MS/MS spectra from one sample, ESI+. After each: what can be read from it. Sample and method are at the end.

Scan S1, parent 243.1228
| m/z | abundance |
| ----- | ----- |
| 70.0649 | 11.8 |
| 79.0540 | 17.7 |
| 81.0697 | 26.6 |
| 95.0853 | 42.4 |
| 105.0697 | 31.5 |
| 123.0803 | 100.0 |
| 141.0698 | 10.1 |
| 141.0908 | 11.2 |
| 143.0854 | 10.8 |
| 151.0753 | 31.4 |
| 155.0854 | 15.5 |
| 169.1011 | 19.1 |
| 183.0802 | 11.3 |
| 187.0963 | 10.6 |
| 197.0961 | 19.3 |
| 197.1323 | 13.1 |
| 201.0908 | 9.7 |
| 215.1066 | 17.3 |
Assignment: Mass differences fit C6H10O5 to 81.0697. Fragments with one fitting formula: 151.0753 C9H11O2+, 141.0908 C8H13O2+, 123.0803 C8H11O+, 105.0697 C8H9+, 95.0853 C7H11+, 81.0697 C6H9+, 79.0540 C6H7+, 70.0649 C4H8N+. RT = 3.7 min

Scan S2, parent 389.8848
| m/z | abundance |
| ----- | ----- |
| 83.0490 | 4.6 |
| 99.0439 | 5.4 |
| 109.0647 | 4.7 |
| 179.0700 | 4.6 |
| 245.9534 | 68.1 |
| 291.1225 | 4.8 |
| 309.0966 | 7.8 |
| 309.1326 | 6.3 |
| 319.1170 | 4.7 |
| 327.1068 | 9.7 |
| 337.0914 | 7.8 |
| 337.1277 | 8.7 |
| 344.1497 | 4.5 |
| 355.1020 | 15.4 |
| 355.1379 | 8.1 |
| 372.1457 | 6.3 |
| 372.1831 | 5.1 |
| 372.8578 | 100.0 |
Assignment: Mass differences fit NH3 to 372.8578. Fragments with one fitting formula: 99.0439 C5H7O2+. RT = 3.7 min

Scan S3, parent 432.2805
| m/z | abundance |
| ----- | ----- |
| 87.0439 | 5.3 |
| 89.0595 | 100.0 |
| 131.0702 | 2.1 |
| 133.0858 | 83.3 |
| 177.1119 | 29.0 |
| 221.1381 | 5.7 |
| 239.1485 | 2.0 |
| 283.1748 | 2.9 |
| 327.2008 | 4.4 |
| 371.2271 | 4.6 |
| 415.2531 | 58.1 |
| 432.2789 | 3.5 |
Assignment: Likely Nonaethylene glycol, OCCOCCOCCOCCOCCOCCOCCOCCOCCO (C18H38O10, [M+NH4]+). Likely class: Organooxygen compounds. Confidence 0.88. RT = 3.5 min.
Possible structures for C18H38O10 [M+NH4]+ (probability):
  Nonaethylene glycol, OCCOCCOCCOCCOCCOCCOCCOCCOCCO 88%
  other 12%
Peaks:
  m/z 87.0439 C4H7O2+
  m/z 89.0595 C4H9O2+ (piece *CCOCCO)
  m/z 133.0858 C6H13O3+ (piece *CCOCCOCCO)
  m/z 177.1119 C8H17O4+ (piece *CCOCCOCCOCCO)
  m/z 221.1381 C10H21O5+ (piece *CCOCCOCCOCCOCCO)
  m/z 327.2008 C14H31O8+ (piece *OCCOCCOCCOCCOCCOCCOCCO)
  m/z 371.2271 C16H35O9+ (piece *OCCOCCOCCOCCOCCOCCOCCOCCO)
  m/z 415.2531 C18H39O10+ loss of NH3
  m/z 432.2789 C18H42NO10+ (precursor)

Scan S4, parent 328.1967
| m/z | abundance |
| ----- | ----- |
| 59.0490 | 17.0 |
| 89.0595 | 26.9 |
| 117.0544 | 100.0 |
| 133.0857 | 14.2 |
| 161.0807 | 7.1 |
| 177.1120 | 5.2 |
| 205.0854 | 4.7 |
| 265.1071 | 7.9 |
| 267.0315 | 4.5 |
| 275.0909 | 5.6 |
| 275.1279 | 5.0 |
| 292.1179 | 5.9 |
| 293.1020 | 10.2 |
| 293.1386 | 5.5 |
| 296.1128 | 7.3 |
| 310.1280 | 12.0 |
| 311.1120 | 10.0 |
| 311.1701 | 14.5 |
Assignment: [M+NH4]+ of C13H26O8; a weak lead is COC(=O)COCCOCCOCCOCCOCCO or something close to it. Confidence 0.52. RT = 3.5 min.
Possible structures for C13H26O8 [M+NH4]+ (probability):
  COC(=O)COCCOCCOCCOCCOCCO 24%
  other 76%
Peaks:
  m/z 59.0490 C3H7O+
  m/z 89.0595 C4H9O2+
  m/z 117.0544 C5H9O3+
  m/z 133.0857 C6H13O3+
  m/z 161.0807 C7H13O4+
  m/z 177.1120 C8H17O4+
  m/z 311.1701 C13H27O8+ loss of NH3

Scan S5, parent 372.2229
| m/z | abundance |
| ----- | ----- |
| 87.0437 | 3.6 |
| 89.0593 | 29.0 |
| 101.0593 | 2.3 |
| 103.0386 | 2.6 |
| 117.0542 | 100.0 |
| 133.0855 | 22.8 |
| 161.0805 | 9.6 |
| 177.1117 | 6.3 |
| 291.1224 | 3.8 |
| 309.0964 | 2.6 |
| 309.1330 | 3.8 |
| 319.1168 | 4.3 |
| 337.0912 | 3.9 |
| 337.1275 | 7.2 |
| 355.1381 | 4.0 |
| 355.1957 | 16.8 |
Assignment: Likely COC(=O)COCCOCCOCCOCCOCCOCCO (C15H30O9, [M+NH4]+). Likely class: Carboxylic acids and derivatives. Confidence 0.72. RT = 3.8 min.
Possible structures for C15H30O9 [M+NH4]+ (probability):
  COC(=O)COCCOCCOCCOCCOCCOCCO 72%
  O=C(O)CCOCCOCCOCCOCCOCCOCCO 5%
  other 23%
Peaks:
  m/z 89.0593 C4H9O2+ (piece *CCOCCO)
  m/z 117.0542 C5H9O3+
  m/z 133.0855 C6H13O3+ (piece *CCOCCOCCO)
  m/z 161.0805 C7H13O4+
  m/z 177.1117 C8H17O4+ (piece *CCOCCOCCOCCO)
  m/z 355.1957 C15H31O9+ loss of NH3

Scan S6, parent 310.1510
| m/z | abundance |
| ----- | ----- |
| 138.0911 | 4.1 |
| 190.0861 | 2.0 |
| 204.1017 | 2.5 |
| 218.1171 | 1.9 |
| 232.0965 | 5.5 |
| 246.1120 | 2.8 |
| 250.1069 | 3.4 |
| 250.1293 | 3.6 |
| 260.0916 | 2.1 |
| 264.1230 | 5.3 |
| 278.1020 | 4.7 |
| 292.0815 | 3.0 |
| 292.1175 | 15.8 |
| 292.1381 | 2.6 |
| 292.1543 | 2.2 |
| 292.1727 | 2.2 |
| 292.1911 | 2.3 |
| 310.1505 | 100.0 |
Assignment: Probably not a sample metabolite as such: calcium adduct ion, CaC15H28NOS+. Confidence 0.64. RT = 3.4 min

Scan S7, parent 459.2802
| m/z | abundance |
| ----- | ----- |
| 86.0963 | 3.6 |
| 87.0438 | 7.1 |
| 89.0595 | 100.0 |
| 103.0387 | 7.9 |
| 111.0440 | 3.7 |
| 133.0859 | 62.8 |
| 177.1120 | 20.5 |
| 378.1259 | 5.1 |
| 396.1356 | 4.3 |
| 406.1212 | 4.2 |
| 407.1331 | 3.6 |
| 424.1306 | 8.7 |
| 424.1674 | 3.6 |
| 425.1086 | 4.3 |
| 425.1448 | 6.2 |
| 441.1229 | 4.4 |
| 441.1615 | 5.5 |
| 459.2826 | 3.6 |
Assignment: Likely decaethylene glycol, OCCOCCOCCOCCOCCOCCOCCOCCOCCOCCO (C20H42O11, [M+H]+). Likely class: Organooxygen compounds. Confidence 0.86. RT = 3.7 min.
Possible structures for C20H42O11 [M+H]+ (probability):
  decaethylene glycol, OCCOCCOCCOCCOCCOCCOCCOCCOCCOCCO 86%
  other 14%
Peaks:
  m/z 87.0438 C4H7O2+
  m/z 89.0595 C4H9O2+ (piece *CCOCCO)
  m/z 103.0387 C4H7O3+
  m/z 133.0859 C6H13O3+ (piece *CCOCCOCCO)
  m/z 177.1120 C8H17O4+ (piece *CCOCCOCCOCCO)
  m/z 459.2826 C20H43O11+ (precursor)

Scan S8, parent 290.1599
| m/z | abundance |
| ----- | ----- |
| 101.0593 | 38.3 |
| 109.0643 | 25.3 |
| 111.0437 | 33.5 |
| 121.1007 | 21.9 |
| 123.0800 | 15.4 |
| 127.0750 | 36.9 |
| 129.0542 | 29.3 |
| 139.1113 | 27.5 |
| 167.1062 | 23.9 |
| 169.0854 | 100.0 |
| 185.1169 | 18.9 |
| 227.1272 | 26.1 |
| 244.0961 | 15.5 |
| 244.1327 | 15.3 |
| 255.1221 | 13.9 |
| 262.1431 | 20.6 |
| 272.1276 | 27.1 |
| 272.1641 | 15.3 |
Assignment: Best ion formula, uncertain: C13H24NO6+. Confidence 0.83. RT = 3.6 min.
Peaks:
  m/z 101.0593 C5H9O2+
  m/z 109.0643 C7H9O+
  m/z 111.0437 C6H7O2+
  m/z 121.1007 C9H13+
  m/z 123.0800 C8H11O+
  m/z 127.0750 C7H11O2+
  m/z 129.0542 C6H9O3+
  m/z 139.1113 C9H15O+
  m/z 167.1062 C10H15O2+
  m/z 169.0854 C9H13O3+
  m/z 185.1169 C10H17O3+
  m/z 227.1272 C12H19O4+ loss of CH5NO2
  m/z 255.1221 C13H19O5+ loss of H2O + NH3

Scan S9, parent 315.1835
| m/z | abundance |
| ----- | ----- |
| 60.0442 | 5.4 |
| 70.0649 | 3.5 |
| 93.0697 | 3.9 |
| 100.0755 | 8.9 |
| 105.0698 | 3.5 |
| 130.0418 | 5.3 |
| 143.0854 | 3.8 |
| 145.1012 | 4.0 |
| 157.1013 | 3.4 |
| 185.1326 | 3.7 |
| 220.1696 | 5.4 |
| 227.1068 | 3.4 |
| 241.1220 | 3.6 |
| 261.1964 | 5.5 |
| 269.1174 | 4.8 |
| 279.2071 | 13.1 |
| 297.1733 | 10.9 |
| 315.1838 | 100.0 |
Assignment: Mass differences fit H2O to 297.1733, HCl to 279.2071. Fragments with one fitting formula: 157.1013 C12H13+, 145.1012 C11H13+, 143.0854 C11H11+, 105.0698 C8H9+, 100.0755 C5H10NO+, 93.0697 C7H9+, 70.0649 C4H8N+, 60.0442 C2H6NO+. Often a marker: 70.0649 (proline immonium); isomers are possible. RT = 3.7 min

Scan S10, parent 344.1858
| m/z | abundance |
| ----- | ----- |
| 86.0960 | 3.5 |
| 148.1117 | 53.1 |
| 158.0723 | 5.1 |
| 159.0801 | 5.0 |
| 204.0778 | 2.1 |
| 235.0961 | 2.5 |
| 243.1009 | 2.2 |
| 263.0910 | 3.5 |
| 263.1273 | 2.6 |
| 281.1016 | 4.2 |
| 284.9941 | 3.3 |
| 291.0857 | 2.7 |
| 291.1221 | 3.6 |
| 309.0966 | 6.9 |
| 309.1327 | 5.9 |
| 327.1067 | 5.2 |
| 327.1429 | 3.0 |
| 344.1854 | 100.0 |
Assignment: Best ion formula, uncertain: C20H26NO4+. Confidence 0.85. RT = 3.8 min.
Peaks:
  m/z 86.0960 C5H12N+
  m/z 148.1117 C10H14N+
  m/z 159.0801 C11H11O+
  m/z 235.0961 C13H15O4+
  m/z 243.1009 C15H15O3+
  m/z 263.1273 C15H19O4+ loss of C5H7N
  m/z 344.1854 C20H26NO4+ (precursor)

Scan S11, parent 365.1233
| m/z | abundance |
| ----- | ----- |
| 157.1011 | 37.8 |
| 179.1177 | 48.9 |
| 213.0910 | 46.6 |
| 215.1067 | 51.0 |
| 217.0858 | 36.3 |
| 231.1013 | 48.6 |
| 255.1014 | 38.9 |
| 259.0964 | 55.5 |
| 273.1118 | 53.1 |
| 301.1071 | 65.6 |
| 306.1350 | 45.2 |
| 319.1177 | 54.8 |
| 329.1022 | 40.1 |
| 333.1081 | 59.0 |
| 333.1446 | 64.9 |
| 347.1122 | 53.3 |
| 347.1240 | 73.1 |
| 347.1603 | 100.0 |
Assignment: Ion C18H21O8+, likely [M+H]+ of C18H20O8; structure open. Confidence 0.82. RT = 3.6 min.
Peaks:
  m/z 157.1011 C12H13+
  m/z 213.0910 C14H13O2+
  m/z 215.1067 C14H15O2+
  m/z 217.0858 C13H13O3+
  m/z 231.1013 C14H15O3+
  m/z 255.1014 C16H15O3+
  m/z 259.0964 C15H15O4+
  m/z 273.1118 C16H17O4+ loss of C2H4O4
  m/z 301.1071 C17H17O5+ loss of CH2O2 + H2O
  m/z 319.1177 C17H19O6+ loss of CH2O2
  m/z 329.1022 C18H17O6+ loss of 2 H2O
  m/z 347.1122 C18H19O7+ loss of H2O

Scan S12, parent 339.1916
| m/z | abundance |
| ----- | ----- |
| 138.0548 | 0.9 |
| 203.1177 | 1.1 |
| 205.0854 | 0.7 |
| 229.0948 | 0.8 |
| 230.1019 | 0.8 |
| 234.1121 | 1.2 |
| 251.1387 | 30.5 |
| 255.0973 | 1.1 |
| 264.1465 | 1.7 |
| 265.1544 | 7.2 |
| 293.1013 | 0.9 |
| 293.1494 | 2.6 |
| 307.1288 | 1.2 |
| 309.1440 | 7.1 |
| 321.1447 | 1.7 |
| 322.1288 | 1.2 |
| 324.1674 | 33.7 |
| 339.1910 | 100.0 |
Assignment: Best ion formula, uncertain: C17H27N2O5+. Confidence 0.79. RT = 3.5 min.
Peaks:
  m/z 251.1387 C13H19N2O3+ loss of C4H8O2
  m/z 265.1544 C14H21N2O3+ loss of C3H6O2
  m/z 293.1494 C15H21N2O4+ loss of C2H6O
  m/z 309.1440 C15H21N2O5+ loss of C2H6
  m/z 324.1674 C16H24N2O5+•
  m/z 339.1910 C17H27N2O5+ (precursor)

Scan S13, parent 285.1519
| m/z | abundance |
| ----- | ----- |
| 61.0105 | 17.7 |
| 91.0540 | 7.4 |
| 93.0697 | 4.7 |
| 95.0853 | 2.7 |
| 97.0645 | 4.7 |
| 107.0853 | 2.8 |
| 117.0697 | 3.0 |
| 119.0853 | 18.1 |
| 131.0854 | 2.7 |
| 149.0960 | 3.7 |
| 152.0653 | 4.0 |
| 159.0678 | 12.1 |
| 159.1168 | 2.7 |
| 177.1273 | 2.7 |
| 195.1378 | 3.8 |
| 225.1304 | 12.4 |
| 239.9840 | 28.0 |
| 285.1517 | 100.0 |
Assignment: Mass differences fit C2H4O2 to 225.1304. Fragments with one fitting formula: 149.0960 C10H13O+, 119.0853 C9H11+, 107.0853 C8H11+, 97.0645 C6H9O+, 95.0853 C7H11+, 93.0697 C7H9+, 91.0540 C7H7+. Often a marker: 91.0540 (benzyl or tropylium); isomers are possible. RT = 3.4 min

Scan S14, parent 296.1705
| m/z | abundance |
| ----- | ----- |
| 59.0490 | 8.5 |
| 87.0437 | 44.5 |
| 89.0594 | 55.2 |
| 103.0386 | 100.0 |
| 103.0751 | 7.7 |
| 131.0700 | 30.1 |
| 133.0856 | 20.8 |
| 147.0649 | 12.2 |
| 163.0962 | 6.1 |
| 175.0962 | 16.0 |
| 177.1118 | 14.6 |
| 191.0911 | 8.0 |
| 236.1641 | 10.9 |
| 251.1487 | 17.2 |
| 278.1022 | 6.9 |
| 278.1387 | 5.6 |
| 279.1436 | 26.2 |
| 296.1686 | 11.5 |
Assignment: Tentatively 1,4,7,10,13,16-hexaoxacyclooctadecan-2-one, O=C1COCCOCCOCCOCCOCCO1 (C12H22O7, [M+NH4]+). Confidence 0.65. RT = 3.5 min.
Possible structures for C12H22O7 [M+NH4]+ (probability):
  1,4,7,10,13,16-hexaoxacyclooctadecan-2-one, O=C1COCCOCCOCCOCCOCCO1 65%
  other 35%
Peaks:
  m/z 59.0490 C3H7O+
  m/z 87.0437 C4H7O2+
  m/z 89.0594 C4H9O2+
  m/z 103.0386 C4H7O3+
  m/z 103.0751 C5H11O2+
  m/z 131.0700 C6H11O3+
  m/z 133.0856 C6H13O3+
  m/z 147.0649 C6H11O4+
  m/z 163.0962 C7H15O4+
  m/z 175.0962 C8H15O4+
  m/z 177.1118 C8H17O4+
  m/z 191.0911 C8H15O5+
  m/z 251.1487 C11H23O6+ loss of CH3NO
  m/z 279.1436 C12H23O7+ loss of NH3
  m/z 296.1686 C12H26NO7+ (precursor)

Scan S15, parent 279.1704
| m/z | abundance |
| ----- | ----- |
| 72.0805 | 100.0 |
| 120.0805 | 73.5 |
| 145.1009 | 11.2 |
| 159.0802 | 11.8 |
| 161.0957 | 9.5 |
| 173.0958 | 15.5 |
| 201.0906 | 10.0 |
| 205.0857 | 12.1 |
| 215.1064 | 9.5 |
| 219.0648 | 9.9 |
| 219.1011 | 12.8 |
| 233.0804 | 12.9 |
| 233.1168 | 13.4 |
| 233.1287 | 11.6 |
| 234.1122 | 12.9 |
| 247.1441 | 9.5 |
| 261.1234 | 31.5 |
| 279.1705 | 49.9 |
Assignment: Ion C15H23N2O3+, likely [M+H]+ of C15H22N2O3; structure open. Likely class: Carboxylic acids and derivatives. Confidence 0.90. RT = 3.7 min.
Peaks:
  m/z 72.0805 C4H10N+
  m/z 120.0805 C8H10N+
  m/z 145.1009 C11H13+
  m/z 159.0802 C11H11O+
  m/z 161.0957 C11H13O+
  m/z 173.0958 C12H13O+
  m/z 201.0906 C13H13O2+ loss of C2H10N2O
  m/z 205.0857 C12H13O3+ loss of C3H10N2
  m/z 215.1064 C14H15O2+ loss of CH8N2O
  m/z 219.1011 C13H15O3+ loss of C2H8N2
  m/z 233.1168 C14H17O3+ loss of CH6N2
  m/z 233.1287 C13H17N2O2+ loss of C2H6O
  m/z 234.1122 C13H16NO3+ loss of C2H7N
  m/z 247.1441 C14H19N2O2+ loss of CH4O
  m/z 279.1705 C15H23N2O3+ (precursor)

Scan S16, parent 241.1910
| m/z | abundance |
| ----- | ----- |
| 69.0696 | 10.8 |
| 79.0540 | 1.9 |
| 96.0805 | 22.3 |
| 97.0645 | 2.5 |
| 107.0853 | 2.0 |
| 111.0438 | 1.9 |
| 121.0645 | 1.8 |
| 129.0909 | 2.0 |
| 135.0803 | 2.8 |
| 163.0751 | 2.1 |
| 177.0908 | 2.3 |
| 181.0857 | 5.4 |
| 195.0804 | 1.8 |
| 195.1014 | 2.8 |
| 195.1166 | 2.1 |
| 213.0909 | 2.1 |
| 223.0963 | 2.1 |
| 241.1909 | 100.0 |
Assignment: Best ion formula, uncertain: C13H25N2O2+. Confidence 0.75. RT = 3.7 min.
Peaks:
  m/z 69.0696 C5H9+
  m/z 79.0540 C6H7+
  m/z 96.0805 C6H10N+
  m/z 97.0645 C6H9O+
  m/z 107.0853 C8H11+
  m/z 111.0438 C6H7O2+
  m/z 121.0645 C8H9O+
  m/z 129.0909 C7H13O2+
  m/z 241.1909 C13H25N2O2+ (precursor)

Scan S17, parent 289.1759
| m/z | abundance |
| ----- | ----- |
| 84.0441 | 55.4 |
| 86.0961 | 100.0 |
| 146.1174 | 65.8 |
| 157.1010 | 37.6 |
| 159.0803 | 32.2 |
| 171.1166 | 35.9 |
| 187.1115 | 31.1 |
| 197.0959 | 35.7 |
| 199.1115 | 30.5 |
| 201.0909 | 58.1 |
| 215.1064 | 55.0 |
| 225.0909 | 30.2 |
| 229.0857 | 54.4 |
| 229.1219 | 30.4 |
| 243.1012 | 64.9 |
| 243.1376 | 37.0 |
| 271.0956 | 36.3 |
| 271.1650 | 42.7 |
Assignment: Ion C13H25N2O5+, likely [M+H]+ of C13H24N2O5; structure open. RT = 3.8 min

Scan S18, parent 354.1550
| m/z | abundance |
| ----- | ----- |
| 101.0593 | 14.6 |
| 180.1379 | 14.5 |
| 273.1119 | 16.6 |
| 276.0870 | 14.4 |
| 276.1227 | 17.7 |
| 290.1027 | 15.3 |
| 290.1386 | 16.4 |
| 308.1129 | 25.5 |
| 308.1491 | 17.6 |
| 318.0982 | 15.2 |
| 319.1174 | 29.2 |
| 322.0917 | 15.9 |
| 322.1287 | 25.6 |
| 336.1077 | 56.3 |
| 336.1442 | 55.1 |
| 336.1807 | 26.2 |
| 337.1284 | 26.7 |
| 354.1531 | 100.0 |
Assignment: Best ion formula, uncertain: C17H24NO7+. Confidence 0.72. RT = 3.5 min.
Peaks:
  m/z 101.0593 C5H9O2+
  m/z 180.1379 C11H18NO+
  m/z 273.1119 C16H17O4+ loss of CH7NO3
  m/z 276.0870 C14H14NO5+ loss of C3H10O2
  m/z 276.1227 C15H18NO4+ loss of C2H6O3
  m/z 290.1027 C15H16NO5+ loss of C2H8O2
  m/z 290.1386 C16H20NO4+ loss of CH2O2 + H2O
  m/z 308.1129 C15H18NO6+ loss of C2H6O
  m/z 308.1491 C16H22NO5+ loss of CH2O2
  m/z 319.1174 C17H19O6+ loss of H2O + NH3
  m/z 322.1287 C16H20NO6+ loss of CH4O
  m/z 336.1442 C17H22NO6+ loss of H2O
  m/z 337.1284 C17H21O7+ loss of NH3
  m/z 354.1531 C17H24NO7+ (precursor)

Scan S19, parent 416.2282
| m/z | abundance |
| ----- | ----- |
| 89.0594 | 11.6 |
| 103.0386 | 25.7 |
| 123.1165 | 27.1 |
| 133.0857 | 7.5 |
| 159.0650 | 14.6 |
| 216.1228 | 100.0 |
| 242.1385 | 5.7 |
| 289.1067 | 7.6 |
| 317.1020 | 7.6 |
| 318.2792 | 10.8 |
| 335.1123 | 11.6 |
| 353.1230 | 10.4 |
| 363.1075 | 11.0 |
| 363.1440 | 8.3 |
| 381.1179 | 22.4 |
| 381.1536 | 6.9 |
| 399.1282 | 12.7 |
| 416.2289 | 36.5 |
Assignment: Fragments with one fitting formula: 159.0650 C7H11O4+, 133.0857 C6H13O3+, 123.1165 C9H15+, 103.0386 C4H7O3+, 89.0594 C4H9O2+. Candidate ion formulas, none certain: C20H34NO8+, score 0.18. RT = 3.5 min

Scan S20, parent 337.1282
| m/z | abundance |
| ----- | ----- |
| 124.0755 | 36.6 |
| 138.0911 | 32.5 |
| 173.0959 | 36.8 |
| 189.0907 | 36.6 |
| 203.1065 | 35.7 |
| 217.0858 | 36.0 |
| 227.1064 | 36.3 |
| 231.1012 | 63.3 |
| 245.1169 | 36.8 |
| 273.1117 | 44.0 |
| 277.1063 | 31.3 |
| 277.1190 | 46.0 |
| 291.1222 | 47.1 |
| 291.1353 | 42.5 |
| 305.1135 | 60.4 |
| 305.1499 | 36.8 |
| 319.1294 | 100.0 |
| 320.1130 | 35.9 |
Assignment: Best ion formula, uncertain: C17H21O7+. Confidence 0.67. RT = 3.6 min.
Peaks:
  m/z 173.0959 C12H13O+
  m/z 189.0907 C12H13O2+
  m/z 203.1065 C13H15O2+
  m/z 217.0858 C13H13O3+
  m/z 227.1064 C15H15O2+
  m/z 231.1012 C14H15O3+
  m/z 245.1169 C15H17O3+ loss of C2H4O4
  m/z 273.1117 C16H17O4+ loss of CH2O2 + H2O
  m/z 277.1063 C15H17O5+ loss of C2H4O2
  m/z 291.1222 C16H19O5+ loss of CH2O2

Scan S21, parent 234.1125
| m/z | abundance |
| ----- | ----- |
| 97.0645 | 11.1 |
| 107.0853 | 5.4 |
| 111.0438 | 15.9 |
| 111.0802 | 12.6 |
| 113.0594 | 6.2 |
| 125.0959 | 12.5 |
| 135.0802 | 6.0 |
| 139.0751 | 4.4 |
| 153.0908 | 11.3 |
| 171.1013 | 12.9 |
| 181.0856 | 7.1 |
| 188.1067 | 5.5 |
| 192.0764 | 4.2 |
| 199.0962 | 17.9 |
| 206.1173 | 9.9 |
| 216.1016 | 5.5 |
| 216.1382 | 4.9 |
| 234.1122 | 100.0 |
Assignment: Ion formula C13H16NO3+; adduct and structure open. Confidence 0.99. RT = 3.5 min.
Peaks:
  m/z 97.0645 C6H9O+
  m/z 107.0853 C8H11+
  m/z 111.0438 C6H7O2+
  m/z 111.0802 C7H11O+
  m/z 113.0594 C6H9O2+
  m/z 125.0959 C8H13O+
  m/z 135.0802 C9H11O+ loss of C4H5NO2
  m/z 139.0751 C8H11O2+ loss of C5H5NO
  m/z 153.0908 C9H13O2+ loss of C4H3NO
  m/z 181.0856 C10H13O3+ loss of C3H3N
  m/z 188.1067 C12H14NO+ loss of CH2O2
  m/z 206.1173 C12H16NO2+ loss of CO
  m/z 216.1016 C13H14NO2+ loss of H2O
  m/z 234.1122 C13H16NO3+ (precursor)

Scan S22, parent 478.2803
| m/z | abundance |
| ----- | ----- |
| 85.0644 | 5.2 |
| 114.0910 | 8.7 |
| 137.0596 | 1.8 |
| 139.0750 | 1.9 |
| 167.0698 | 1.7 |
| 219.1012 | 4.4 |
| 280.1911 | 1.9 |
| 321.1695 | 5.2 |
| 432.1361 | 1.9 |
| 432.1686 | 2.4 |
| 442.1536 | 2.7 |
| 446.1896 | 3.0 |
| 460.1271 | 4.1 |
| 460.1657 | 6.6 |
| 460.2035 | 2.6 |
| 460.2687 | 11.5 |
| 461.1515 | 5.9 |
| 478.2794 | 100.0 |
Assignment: Mass differences fit H2O to 460.2687. Fragments with one fitting formula: 137.0596 C8H9O2+, 114.0910 C6H12NO+, 85.0644 C5H9O+. RT = 3.8 min

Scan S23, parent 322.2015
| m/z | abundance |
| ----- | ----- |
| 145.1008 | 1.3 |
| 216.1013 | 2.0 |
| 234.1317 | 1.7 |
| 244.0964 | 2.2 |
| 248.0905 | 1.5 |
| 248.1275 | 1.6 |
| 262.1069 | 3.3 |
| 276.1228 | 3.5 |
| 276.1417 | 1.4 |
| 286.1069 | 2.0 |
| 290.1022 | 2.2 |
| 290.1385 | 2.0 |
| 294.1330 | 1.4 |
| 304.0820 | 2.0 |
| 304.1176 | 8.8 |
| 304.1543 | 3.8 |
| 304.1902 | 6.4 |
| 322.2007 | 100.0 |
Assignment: Best ion formula, uncertain: C18H28NO4+. The call may need more than this one scan. RT = 3.5 min

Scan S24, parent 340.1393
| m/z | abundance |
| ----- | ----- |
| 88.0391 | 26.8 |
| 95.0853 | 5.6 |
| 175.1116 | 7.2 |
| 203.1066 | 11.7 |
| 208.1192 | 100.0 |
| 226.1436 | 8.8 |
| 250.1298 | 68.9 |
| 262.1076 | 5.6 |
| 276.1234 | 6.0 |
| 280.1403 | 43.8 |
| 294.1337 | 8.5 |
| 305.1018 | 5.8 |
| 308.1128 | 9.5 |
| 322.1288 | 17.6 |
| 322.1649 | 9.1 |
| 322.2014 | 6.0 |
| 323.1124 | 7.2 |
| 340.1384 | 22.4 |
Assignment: Ion C16H22NO7+, likely [M+H]+ of C16H21NO7; structure open. RT = 3.7 min

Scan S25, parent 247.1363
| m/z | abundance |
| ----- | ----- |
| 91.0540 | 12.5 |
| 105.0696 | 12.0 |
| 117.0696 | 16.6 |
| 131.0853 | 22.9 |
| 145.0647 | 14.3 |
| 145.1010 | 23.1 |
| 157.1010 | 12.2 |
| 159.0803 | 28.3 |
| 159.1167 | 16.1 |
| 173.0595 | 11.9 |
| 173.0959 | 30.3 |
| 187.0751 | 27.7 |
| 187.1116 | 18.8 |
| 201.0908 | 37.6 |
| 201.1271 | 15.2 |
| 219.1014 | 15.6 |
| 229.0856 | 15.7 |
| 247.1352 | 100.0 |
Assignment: Unassigned. RT = 3.8 min

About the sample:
Instrument: Orbitrap Fusion Lumos
Material: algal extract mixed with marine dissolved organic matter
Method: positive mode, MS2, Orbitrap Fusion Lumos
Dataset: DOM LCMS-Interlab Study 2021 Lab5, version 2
